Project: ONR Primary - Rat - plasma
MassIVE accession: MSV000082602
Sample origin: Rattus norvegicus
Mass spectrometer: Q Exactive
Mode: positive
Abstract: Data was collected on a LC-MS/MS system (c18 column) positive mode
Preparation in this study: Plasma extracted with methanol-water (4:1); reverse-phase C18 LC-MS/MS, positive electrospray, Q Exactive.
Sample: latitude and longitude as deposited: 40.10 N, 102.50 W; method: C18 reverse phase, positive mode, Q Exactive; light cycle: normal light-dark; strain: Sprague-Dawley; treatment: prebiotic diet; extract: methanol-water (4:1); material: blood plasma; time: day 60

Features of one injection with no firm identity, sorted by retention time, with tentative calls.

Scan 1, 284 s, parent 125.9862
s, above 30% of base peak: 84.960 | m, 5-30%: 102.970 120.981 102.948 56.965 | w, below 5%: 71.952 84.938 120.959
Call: Reads as inorganic or metal-containing ion.

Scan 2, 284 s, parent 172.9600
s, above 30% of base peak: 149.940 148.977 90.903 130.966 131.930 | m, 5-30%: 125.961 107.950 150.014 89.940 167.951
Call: Reads as inorganic or metal-containing ion.

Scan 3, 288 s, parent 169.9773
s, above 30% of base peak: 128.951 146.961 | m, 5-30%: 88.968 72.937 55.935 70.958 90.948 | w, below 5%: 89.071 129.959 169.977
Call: Reads as inorganic or metal-containing ion.

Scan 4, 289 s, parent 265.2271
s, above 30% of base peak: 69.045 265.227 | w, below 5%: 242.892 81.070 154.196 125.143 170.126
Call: Best ion formula, uncertain: C16H29N2O+.
Annotated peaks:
- m/z 69.045 C3H5N2+
- m/z 265.227 C16H29N2O+ precursor

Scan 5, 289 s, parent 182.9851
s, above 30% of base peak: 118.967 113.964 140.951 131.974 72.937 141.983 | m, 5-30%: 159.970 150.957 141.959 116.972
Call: Reads as inorganic or metal-containing ion.

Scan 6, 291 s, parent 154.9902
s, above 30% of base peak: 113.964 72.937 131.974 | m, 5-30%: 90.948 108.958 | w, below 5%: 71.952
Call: Reads as inorganic or metal-containing ion.

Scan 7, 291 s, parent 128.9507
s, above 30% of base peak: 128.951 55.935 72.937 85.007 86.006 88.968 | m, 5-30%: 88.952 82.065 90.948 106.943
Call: Reads as inorganic or metal-containing ion.

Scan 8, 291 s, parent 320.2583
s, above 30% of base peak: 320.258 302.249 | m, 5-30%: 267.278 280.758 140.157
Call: Ion C20H34NO2+, likely [M+H]+ of C20H33NO2; structure open.
Ranked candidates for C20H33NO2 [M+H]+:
- CC(O)C1CCC2C3CCC4NC(=O)CCC4(C)C3CCC12C, p=0.09
- CC12CCCC1C1C(CC2)C2(C)CCC(=O)NC2C(O)C1(C)C, p=0.03
- not listed, p=0.88
Annotated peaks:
- m/z 302.249 C20H32NO+
- m/z 320.258 C20H34NO2+ precursor

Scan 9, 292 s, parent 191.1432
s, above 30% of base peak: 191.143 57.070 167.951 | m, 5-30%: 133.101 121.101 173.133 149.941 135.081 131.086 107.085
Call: Ion C13H19O+, likely [M+H]+ of C13H18O; structure open.
Ranked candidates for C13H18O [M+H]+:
- 2-tert-butyl-4,6-dimethylbenzaldehyde, Cc1cc(C)c(C=O)c(C(C)(C)C)c1, p=0.06
- 2-tert-butyl-4,5-dimethylbenzaldehyde, Cc1cc(C=O)c(C(C)(C)C)cc1C, p=0.05
- not listed, p=0.89
Annotated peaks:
- m/z 57.070 C4H9+
- m/z 107.085 C8H11+
- m/z 121.101 C9H13+
- m/z 131.086 C10H11+
- m/z 133.101 C10H13+
- m/z 135.081 C9H11O+
- m/z 173.133 C13H17+
- m/z 191.143 C13H19O+ precursor

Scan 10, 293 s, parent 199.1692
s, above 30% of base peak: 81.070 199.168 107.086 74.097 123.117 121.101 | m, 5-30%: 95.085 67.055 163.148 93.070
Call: Ion C12H23O2+, likely [M+H]+ of C12H22O2; structure open.
Annotated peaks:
- m/z 67.055 C5H7+
- m/z 81.070 C6H9+
- m/z 93.070 C7H9+
- m/z 95.085 C7H11+
- m/z 107.086 C8H11+
- m/z 121.101 C9H13+
- m/z 123.117 C9H15+
- m/z 163.148 C12H19+
- m/z 199.168 C12H23O2+ precursor

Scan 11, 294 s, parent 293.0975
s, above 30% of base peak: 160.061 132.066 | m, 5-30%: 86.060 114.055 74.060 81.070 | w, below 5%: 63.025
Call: Tentatively EDTA, O=C(O)CN(CCN(CC(=O)O)CC(=O)O)CC(=O)O (C10H16N2O8, [M+H]+). Likely class: Carboxylic acids and derivatives.
Ranked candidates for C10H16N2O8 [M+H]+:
- EDTA, O=C(O)CN(CCN(CC(=O)O)CC(=O)O)CC(=O)O, p=0.65
- not listed, p=0.35
Annotated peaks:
- m/z 74.060 C3H8NO+
- m/z 81.070 C6H9+
- m/z 86.060 C4H8NO+
- m/z 114.055 C5H8NO2+
- m/z 132.066 C5H10NO3+
- m/z 160.061 C6H10NO4+

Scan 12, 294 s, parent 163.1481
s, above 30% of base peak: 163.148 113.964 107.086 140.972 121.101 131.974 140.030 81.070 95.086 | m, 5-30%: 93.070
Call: The ion is C12H19+.

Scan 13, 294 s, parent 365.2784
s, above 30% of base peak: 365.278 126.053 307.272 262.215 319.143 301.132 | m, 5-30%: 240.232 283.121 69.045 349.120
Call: [M+Na]+ of C19H38N2O3; probably Lauramidopropyl betaine, CCCCCCCCCCCC(=O)NCCC[N+](C)(C)CC(=O)[O-] or a near isomer. Likely class: Carboxylic acids and derivatives.
Ranked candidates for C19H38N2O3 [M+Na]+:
- Lauramidopropyl betaine, CCCCCCCCCCCC(=O)NCCC[N+](C)(C)CC(=O)[O-], p=0.89
- not listed, p=0.11
Annotated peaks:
- m/z 69.045 C3H5N2+
- m/z 126.053 C4H9NNaO2+
- m/z 240.232 C15H30NO+
- m/z 262.215 C15H29NNaO+
- m/z 307.272 C17H36N2NaO+
- m/z 365.278 C19H38N2NaO3+ precursor

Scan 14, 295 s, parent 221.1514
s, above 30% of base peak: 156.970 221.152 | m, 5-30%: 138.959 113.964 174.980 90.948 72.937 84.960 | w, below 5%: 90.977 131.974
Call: The ion is C12H22NaO2+. Another ion of the same compound would help confirm this. Some main peaks are unassigned, so the spectrum may be mixed.

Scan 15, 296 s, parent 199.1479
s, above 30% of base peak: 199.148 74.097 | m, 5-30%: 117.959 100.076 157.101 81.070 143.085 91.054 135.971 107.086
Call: Best ion formula, uncertain: C15H19+.

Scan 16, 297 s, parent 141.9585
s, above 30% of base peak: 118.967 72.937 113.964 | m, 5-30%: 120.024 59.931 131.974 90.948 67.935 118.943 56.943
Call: Reads as inorganic or metal-containing ion.

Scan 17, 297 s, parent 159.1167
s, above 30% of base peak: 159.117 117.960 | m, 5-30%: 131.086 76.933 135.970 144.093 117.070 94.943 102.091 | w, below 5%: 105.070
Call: The ion is C12H15+. A better scan would help confirm this.

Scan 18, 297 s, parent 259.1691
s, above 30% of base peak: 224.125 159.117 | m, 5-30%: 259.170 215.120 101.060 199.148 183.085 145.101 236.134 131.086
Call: The ion is C17H23O2+. Some main peaks are unassigned, so the spectrum may be mixed.

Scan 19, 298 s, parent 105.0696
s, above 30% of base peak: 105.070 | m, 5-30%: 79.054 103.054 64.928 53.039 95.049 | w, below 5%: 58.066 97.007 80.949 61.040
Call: The ion is C8H9+. A better scan would help confirm this.

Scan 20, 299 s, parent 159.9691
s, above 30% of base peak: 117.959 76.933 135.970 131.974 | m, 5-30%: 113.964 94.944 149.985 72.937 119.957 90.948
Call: Reads as inorganic or metal-containing ion.

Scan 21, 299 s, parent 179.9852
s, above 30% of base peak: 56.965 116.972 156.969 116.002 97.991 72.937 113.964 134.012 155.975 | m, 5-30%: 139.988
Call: Reads as inorganic or metal-containing ion.

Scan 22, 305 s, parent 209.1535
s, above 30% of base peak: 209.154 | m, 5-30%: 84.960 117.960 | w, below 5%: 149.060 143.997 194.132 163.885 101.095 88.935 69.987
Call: Best ion formula, uncertain: C13H21O2+. A better scan would help confirm this.

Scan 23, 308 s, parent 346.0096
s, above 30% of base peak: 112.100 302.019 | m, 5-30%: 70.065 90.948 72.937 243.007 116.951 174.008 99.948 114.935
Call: Likely iron adduct ion: FeC10H14N2O8+.

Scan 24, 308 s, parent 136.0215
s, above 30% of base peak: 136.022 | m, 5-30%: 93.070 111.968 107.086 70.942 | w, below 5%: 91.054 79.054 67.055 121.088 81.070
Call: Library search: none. No formula scored well.

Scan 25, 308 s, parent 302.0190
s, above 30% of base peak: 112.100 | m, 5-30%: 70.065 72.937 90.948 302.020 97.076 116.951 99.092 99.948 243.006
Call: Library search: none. No formula scored well. Low-mass fragments fit 99.092 C5H11N2+, 97.076 C5H9N2+, 70.065 C4H8N+.

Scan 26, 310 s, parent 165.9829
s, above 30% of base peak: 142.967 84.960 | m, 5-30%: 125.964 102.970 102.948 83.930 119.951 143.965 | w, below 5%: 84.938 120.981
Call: Reads as inorganic or metal-containing ion.

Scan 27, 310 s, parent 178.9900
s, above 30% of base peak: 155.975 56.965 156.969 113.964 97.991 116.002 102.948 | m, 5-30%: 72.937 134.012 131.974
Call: Reads as inorganic or metal-containing ion.

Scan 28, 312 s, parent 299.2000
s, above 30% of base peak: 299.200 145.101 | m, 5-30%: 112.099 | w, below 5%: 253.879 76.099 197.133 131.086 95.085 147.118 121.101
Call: Best ion formula, uncertain: C20H27O2+.
Ranked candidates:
- CC(C)(O)c1ccc2c(c1)CCC1C(C)(C(=O)O)CCCC21C as [M+H-H2O]+, p=0.26
- C=CCc1ccc2c(c1)CCC1C(C)(C(=O)O)CCCC21C as [M+H]+, p=0.04
- C=C(C)c1ccc2c(c1)CCC1C(C)(C(=O)O)CCCC21C as [M+H]+, p=0.04
- not listed, p=0.66
Annotated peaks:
- m/z 95.085 C7H11+
- m/z 131.086 C10H11+
- m/z 145.101 C11H13+
- m/z 147.118 C11H15+
- m/z 197.133 C15H17+
- m/z 299.200 C20H27O2+ precursor

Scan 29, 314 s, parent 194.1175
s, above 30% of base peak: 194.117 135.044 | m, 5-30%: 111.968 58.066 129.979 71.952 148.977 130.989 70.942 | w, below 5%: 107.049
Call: Tentatively (4-carboxyphenyl)methyl-trimethylazanium, C[N+](C)(C)Cc1ccc(C(=O)O)cc1 (C11H16NO2, [M]+).
Ranked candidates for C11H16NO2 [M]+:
- (4-carboxyphenyl)methyl-trimethylazanium, C[N+](C)(C)Cc1ccc(C(=O)O)cc1, p=0.53
- not listed, p=0.47
Annotated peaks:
- m/z 58.066 C3H8N+
- m/z 107.049 C7H7O+
- m/z 135.044 C8H7O2+
- m/z 194.117 C11H16NO2+ precursor

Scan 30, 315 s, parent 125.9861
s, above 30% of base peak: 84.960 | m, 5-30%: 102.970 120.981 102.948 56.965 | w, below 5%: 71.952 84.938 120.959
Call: Reads as inorganic or metal-containing ion.

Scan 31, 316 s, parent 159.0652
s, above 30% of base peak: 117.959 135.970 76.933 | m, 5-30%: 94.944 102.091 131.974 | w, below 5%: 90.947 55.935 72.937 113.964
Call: Reads as inorganic or metal-containing ion.

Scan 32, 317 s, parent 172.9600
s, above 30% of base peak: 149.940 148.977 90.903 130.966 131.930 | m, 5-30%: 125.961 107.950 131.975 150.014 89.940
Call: Reads as inorganic or metal-containing ion.

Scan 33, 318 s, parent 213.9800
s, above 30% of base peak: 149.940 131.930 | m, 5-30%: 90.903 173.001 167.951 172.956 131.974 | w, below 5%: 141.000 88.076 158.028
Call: Reads as inorganic or metal-containing ion.

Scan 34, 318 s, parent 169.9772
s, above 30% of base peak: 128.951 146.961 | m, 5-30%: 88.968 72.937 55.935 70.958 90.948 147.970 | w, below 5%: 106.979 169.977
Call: Reads as inorganic or metal-containing ion.
